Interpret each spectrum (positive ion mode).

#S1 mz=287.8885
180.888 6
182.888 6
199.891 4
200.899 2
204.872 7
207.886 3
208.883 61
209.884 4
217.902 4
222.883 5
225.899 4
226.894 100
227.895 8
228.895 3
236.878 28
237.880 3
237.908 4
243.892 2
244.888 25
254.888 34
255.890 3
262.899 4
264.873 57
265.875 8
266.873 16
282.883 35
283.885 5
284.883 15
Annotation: Reads as inorganic or metal-containing ion. (p = 0.80). Elutes at 662 s.

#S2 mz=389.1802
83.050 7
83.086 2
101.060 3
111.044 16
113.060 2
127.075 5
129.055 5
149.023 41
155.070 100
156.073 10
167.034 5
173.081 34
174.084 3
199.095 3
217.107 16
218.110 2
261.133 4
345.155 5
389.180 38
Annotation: [M+H]+ of C18H28O9; best candidate, uncertain: 1,4,7,14,17-pentaoxacyclotricosane-8,13,18,23-tetrone, O=C1CCCCC(=O)OCCOC(=O)CCCCC(=O)OCCOCCO1. (p = 0.65). Elutes at 663 s.
Chance of each structure for C18H28O9 [M+H]+: 1,4,7,14,17-pentaoxacyclotricosane-8,13,18,23-tetrone, O=C1CCCCC(=O)OCCOC(=O)CCCCC(=O)OCCOCCO1 0.65; none of these 0.35
Assigned peaks: 83.050: C5H7O+; 111.044: C6H7O2+; 127.075: C7H11O2+; 129.055: C6H9O3+; 149.023: C8H5O3+; 167.034: C8H7O4+; 173.081: C8H13O4+; 217.107: C10H17O5+; 345.155: C16H25O8+; 389.180: C18H29O9+ (precursor)

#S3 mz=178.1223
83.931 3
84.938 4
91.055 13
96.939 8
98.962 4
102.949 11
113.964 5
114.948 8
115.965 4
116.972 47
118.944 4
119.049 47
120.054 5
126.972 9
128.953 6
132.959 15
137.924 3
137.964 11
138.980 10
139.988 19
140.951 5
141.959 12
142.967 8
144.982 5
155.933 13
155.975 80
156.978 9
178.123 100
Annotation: Best ion formula, uncertain: C11H16NO+. Some main peaks are unassigned, so the spectrum may be mixed. Elutes at 658 s.

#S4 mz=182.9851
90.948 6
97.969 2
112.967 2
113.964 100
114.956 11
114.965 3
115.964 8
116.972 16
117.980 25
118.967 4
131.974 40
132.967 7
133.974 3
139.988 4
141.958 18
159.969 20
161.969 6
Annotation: Reads as inorganic or metal-containing ion. (p = 0.80). Elutes at 660 s.

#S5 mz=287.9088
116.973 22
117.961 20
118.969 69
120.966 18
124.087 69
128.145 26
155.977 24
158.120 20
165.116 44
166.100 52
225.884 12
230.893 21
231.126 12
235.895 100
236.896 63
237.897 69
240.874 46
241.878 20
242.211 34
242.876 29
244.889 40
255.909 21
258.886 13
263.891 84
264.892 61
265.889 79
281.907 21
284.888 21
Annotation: Reads as inorganic or metal-containing ion. (p = 0.80). Elutes at 657 s.

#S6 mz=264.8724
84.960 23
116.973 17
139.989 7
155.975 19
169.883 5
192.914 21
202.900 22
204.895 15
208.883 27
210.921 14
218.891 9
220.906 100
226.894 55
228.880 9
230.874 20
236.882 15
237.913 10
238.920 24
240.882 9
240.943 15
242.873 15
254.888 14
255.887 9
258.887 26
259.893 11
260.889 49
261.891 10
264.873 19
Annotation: Reads as inorganic or metal-containing ion. (p = 0.80). Elutes at 662 s.

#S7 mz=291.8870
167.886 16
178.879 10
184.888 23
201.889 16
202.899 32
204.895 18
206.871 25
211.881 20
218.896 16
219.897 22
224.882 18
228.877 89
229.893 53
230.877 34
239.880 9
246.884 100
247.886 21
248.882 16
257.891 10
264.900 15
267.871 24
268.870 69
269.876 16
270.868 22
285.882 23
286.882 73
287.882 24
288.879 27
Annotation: Reads as inorganic or metal-containing ion. (p = 0.80). Elutes at 662 s.

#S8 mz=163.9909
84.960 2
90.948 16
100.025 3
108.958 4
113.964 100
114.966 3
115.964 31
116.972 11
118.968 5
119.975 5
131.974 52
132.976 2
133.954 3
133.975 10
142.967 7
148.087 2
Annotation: Reads as inorganic or metal-containing ion. (p = 0.80). Elutes at 662 s.

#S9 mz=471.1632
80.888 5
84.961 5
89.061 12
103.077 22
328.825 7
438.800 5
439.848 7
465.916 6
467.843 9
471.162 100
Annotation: Composition C20H32KO10+; not identified further. Another ion of the same compound would help confirm this. Elutes at 659 s.

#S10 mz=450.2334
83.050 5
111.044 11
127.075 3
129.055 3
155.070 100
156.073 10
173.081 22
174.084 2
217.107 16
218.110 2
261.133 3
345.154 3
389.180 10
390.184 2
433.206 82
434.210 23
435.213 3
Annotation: [M+NH4]+ of C20H32O10, probably 1,4,7,14,17,20-hexaoxacyclohexacosane-8,13,21,26-tetrone, O=C1CCCCC(=O)OCCOCCOC(=O)CCCCC(=O)OCCOCCO1. Likely class: Carboxylic acids and derivatives. (p = 0.74). Elutes at 659 s.
Chance of each structure for C20H32O10 [M+NH4]+: 1,4,7,14,17,20-hexaoxacyclohexacosane-8,13,21,26-tetrone, O=C1CCCCC(=O)OCCOCCOC(=O)CCCCC(=O)OCCOCCO1 0.74; none of these 0.26
Assigned peaks: 83.050: C5H7O+; 111.044: C6H7O2+; 173.081: C8H13O4+; 217.107: C10H17O5+; 389.180: C18H29O9+; 433.206: C20H33O10+

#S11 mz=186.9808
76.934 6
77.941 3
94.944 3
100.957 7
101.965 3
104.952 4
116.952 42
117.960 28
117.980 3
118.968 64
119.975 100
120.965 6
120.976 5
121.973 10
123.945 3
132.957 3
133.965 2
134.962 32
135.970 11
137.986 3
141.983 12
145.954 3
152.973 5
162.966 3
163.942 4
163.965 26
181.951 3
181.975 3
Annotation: Reads as inorganic or metal-containing ion. (p = 0.80). Elutes at 660 s.

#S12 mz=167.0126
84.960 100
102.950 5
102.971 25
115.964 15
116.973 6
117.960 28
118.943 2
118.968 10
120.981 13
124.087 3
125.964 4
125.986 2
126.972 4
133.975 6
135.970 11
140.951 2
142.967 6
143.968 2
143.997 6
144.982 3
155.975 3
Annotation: Reads as inorganic or metal-containing ion. (p = 0.80). Elutes at 658 s.

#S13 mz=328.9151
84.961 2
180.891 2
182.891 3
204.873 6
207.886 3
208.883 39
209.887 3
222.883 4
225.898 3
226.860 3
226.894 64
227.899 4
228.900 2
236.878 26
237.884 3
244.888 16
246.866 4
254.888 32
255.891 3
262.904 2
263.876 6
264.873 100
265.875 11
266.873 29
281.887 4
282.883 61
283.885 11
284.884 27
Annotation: Reads as inorganic or metal-containing ion. (p = 0.80). Elutes at 663 s.

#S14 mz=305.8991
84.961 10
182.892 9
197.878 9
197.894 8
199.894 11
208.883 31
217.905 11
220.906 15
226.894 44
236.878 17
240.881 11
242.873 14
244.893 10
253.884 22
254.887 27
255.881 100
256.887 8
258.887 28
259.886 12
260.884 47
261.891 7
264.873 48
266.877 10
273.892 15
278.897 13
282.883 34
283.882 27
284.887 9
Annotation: Reads as inorganic or metal-containing ion. (p = 0.80). Elutes at 663 s.

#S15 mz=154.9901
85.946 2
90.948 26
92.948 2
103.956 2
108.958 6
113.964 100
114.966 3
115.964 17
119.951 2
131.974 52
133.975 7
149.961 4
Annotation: Reads as inorganic or metal-containing ion. (p = 0.80). Elutes at 660 s.

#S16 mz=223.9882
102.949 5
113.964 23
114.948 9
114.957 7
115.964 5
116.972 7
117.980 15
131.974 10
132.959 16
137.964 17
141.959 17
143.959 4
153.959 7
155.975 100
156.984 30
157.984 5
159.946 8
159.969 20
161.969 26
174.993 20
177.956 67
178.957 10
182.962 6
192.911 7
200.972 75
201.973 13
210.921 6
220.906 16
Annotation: Reads as inorganic or metal-containing ion. (p = 0.80). Elutes at 659 s.

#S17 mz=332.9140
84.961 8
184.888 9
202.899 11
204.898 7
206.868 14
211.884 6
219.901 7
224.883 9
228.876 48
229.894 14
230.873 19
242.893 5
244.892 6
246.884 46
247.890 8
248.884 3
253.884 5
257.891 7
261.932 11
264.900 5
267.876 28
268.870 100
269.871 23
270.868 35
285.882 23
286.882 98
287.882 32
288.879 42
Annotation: Reads as inorganic or metal-containing ion. (p = 0.80). Elutes at 663 s.

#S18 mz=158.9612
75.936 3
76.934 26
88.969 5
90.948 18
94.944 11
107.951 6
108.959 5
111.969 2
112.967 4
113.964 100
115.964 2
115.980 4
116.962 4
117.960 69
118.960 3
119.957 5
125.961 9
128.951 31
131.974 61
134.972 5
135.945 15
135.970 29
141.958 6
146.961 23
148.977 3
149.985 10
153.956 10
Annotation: Reads as inorganic or metal-containing ion. (p = 0.80). Elutes at 661 s.

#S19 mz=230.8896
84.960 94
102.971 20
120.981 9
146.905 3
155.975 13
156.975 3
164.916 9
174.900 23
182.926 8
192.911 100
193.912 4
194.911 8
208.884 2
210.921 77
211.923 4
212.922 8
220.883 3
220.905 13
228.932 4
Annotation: Reads as inorganic or metal-containing ion. (p = 0.80). Elutes at 663 s.

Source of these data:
Source: Homo sapiens
Acquired on: Q Exactive
Preparation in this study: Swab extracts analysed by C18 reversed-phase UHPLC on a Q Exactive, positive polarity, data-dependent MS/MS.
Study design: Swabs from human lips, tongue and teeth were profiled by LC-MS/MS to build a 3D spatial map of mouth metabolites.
Method: C18 RP-UHPLC, Q Exactive, positive mode
Material: mouth swab
Study: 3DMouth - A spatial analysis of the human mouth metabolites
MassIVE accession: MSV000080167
